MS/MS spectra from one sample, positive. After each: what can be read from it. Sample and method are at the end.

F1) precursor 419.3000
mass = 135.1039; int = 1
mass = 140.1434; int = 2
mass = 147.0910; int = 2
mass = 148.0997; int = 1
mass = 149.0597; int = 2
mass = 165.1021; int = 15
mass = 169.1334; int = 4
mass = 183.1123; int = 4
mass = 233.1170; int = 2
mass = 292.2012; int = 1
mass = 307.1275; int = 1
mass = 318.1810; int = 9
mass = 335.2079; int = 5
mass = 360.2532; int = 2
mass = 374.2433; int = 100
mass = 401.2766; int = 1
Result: Tentative formulas, best first: C23H39N4O3+ (score 0.32, explains 94%). Precursor loses C2H7N to 374.2433. Eluted at 555 s.

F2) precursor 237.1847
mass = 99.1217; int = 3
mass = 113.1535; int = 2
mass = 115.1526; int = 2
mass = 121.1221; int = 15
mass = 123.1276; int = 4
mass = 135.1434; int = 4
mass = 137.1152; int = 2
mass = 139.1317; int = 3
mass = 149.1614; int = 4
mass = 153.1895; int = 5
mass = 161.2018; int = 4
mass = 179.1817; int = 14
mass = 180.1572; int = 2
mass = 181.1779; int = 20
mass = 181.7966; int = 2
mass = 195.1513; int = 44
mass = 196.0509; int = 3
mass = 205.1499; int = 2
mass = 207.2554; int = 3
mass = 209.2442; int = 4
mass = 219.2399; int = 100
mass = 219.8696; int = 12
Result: Tentative composition C15H25O2+. A better scan would help confirm this. Some main peaks are unassigned, so the spectrum may be mixed. Eluted at 550 s.

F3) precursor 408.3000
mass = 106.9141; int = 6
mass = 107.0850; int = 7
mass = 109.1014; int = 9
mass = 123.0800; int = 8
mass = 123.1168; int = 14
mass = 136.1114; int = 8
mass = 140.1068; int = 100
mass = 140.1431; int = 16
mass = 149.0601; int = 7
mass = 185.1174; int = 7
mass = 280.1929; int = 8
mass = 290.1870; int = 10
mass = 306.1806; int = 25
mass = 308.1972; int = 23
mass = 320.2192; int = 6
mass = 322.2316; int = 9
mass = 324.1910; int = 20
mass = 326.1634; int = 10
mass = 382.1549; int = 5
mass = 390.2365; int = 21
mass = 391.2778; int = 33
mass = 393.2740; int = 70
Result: By mass alone: 140.1431 C9H18N+, 136.1114 C9H14N+, 123.1168 C9H15+, 109.1014 C8H13+, 107.0850 C8H11+. Eluted at 556 s.

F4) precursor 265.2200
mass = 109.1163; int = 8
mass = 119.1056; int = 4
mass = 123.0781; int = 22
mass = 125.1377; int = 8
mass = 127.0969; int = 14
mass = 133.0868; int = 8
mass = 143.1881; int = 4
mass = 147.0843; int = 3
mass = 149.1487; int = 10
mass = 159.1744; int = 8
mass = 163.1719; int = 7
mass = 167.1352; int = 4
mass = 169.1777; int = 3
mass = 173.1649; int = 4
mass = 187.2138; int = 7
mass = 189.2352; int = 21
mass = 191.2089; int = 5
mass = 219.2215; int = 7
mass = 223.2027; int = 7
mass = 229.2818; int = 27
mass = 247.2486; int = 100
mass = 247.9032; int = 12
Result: By mass alone: 159.1744 C10H23O+. Eluted at 545 s.

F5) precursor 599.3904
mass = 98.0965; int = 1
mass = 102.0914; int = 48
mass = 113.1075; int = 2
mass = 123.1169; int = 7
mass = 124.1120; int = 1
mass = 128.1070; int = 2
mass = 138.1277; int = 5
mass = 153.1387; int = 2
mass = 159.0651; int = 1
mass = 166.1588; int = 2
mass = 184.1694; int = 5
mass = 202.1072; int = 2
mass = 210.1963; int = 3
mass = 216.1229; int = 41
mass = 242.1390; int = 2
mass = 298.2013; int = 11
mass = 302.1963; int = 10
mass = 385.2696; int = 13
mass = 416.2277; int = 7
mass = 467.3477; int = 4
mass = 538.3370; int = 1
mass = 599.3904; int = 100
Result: By mass alone: 138.1277 C9H16N+, 123.1169 C9H15+. Eluted at 543 s.

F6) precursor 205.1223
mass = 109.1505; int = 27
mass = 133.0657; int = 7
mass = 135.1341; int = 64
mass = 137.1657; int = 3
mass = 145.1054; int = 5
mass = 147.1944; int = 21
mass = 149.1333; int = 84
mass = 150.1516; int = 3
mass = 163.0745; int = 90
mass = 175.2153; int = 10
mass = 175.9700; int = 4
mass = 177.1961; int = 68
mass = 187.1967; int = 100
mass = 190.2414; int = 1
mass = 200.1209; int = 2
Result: Tentative composition C13H17O2+. A better scan would help confirm this. Some main peaks are unassigned, so the spectrum may be mixed. Eluted at 558 s.

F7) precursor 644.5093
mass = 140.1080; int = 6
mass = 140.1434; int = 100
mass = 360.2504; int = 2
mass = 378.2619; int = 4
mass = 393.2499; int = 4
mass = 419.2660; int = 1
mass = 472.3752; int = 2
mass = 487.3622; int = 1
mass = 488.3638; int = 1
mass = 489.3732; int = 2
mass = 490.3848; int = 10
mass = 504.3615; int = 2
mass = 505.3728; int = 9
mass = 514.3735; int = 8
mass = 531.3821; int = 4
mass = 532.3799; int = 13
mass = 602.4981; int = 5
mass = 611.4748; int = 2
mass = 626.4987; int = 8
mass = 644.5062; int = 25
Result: Tentative formulas, best first: C36H70NO8+ (score 0.79, explains 75%). If right, neutral C36H69NO8, [M+H]+. Under C36H70NO8+: main product ions: 626.4987 C36H68NO7+, 602.4981 C34H68NO7+, 514.3735 C28H52NO7+, 505.3728 C27H53O8+, 140.1434 C9H18N+. Eluted at 550 s.

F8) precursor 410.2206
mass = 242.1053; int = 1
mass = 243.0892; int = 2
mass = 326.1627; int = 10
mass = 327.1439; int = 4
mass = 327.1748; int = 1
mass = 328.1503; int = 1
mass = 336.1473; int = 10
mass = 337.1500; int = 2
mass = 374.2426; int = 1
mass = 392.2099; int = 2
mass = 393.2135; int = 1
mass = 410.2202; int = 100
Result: Tentative composition C21H33ClN3O3+. Eluted at 561 s.
Annotated peaks: 242.1053 = C11H17ClN3O+; 243.0892 = C11H16ClN2O2+; 326.1627 = C16H25ClN3O2+; 336.1473 = C17H23ClN3O2+; 374.2426 = C21H32N3O3+; 392.2099 = C21H31ClN3O2+; 410.2202 = C21H33ClN3O3+ (precursor)

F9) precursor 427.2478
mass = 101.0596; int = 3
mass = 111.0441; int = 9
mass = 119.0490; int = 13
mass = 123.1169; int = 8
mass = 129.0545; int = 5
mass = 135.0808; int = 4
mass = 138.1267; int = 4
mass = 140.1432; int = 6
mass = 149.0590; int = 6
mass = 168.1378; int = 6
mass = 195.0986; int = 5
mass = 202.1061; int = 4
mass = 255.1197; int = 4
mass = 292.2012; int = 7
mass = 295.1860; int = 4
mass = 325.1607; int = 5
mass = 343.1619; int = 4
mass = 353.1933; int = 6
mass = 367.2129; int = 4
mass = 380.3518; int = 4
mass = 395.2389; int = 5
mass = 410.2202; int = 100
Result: By mass alone: 140.1432 C9H18N+, 123.1169 C9H15+. Eluted at 559 s.

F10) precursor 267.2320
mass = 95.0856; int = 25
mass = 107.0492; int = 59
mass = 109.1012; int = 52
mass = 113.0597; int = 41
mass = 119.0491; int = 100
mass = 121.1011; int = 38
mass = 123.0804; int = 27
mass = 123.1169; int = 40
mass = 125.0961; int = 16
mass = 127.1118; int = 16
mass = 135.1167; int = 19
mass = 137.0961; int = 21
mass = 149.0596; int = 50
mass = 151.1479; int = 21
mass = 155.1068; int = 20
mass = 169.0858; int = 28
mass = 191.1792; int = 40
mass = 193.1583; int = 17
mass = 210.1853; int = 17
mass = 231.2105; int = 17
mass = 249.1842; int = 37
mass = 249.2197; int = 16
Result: Ion C17H31O2+, likely [M+H]+ of C17H30O2; structure open. Eluted at 546 s.
Annotated peaks: 95.0856 = C7H11+; 107.0492 = C7H7O+; 109.1012 = C8H13+; 113.0597 = C6H9O2+; 121.1011 = C9H13+; 123.0804 = C8H11O+; 123.1169 = C9H15+; 125.0961 = C8H13O+; 127.1118 = C8H15O+; 135.1167 = C10H15+; 137.0961 = C9H13O+; 151.1479 = C11H19+; 155.1068 = C9H15O2+; 191.1792 = C14H23+; 193.1583 = C13H21O+; 231.2105 = C17H27+

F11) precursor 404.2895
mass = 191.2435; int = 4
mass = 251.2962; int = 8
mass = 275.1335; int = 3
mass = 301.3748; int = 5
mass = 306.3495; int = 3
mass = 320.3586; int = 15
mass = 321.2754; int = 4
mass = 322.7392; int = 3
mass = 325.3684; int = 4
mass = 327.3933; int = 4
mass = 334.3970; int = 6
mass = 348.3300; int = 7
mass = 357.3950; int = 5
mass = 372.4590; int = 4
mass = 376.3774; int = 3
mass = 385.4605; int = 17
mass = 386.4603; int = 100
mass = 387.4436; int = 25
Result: Ion formula C23H38N3O3+; adduct and structure open. A better scan would help confirm this. Eluted at 566 s.

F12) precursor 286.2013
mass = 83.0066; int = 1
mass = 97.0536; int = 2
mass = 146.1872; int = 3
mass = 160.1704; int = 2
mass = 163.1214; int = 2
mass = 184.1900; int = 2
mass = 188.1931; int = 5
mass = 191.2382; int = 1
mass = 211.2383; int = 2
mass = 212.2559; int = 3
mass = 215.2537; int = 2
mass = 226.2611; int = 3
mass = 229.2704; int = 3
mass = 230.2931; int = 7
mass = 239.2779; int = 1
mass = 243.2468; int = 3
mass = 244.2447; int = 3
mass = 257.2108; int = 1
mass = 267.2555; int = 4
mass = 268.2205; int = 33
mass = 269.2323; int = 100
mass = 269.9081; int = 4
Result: Tentative composition C15H28NO4+. A better scan would help confirm this. Some main peaks are unassigned, so the spectrum may be mixed. Eluted at 550 s.

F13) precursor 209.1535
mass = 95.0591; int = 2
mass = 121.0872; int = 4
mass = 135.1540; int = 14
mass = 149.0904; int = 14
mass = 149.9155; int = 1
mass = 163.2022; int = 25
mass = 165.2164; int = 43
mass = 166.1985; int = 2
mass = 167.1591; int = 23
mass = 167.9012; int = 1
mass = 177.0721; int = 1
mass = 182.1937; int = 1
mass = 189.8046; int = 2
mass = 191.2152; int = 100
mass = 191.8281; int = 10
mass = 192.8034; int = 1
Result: Tentative composition C13H21O2+. A better scan would help confirm this. Some main peaks are unassigned, so the spectrum may be mixed. Eluted at 563 s.

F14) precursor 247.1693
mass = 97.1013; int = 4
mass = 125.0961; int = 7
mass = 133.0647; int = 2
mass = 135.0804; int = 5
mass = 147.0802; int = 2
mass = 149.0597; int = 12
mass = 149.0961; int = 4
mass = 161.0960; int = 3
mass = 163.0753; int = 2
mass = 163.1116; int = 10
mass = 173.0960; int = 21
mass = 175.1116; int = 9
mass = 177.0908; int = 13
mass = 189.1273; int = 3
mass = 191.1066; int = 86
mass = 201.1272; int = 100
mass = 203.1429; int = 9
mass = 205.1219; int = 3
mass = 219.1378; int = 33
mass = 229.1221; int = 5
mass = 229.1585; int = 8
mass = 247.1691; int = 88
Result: Ion C16H23O2+, likely [M+H]+ of C16H22O2; structure open. Eluted at 553 s.
Annotated peaks: 97.1013 = C7H13+; 125.0961 = C8H13O+; 135.0804 = C9H11O+; 149.0597 = C9H9O2+; 163.1116 = C11H15O+; 173.0960 = C12H13O+; 175.1116 = C12H15O+; 177.0908 = C11H13O2+; 191.1066 = C12H15O2+; 201.1272 = C14H17O+; 203.1429 = C14H19O+; 219.1378 = C14H19O2+; 229.1585 = C16H21O+; 247.1691 = C16H23O2+ (precursor)

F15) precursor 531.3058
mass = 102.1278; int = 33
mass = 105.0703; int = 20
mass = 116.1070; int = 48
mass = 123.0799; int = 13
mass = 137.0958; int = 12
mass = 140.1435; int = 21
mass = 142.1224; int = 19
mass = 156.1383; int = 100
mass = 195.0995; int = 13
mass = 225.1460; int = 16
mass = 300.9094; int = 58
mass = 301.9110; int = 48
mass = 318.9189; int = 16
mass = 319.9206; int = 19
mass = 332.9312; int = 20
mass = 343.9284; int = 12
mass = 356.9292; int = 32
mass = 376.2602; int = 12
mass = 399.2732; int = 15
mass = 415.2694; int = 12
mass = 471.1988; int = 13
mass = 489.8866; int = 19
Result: By mass alone: 140.1435 C9H18N+, 105.0703 C8H9+, 102.1278 C6H16N+. Eluted at 565 s.

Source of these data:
Organism or sample type: Homo sapiens
Instrument: LTQ Orbitrap Velos
Study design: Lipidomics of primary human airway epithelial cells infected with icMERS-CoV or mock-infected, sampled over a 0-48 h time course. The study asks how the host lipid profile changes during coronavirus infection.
Sample metadata: method: lipidomics LC-MS/MS positive mode, HSS T3 column, LTQ Orbitrap Velos; treatment: icMERS-CoV infection; material: primary human airway epithelial cells; time: 24 h
Dataset: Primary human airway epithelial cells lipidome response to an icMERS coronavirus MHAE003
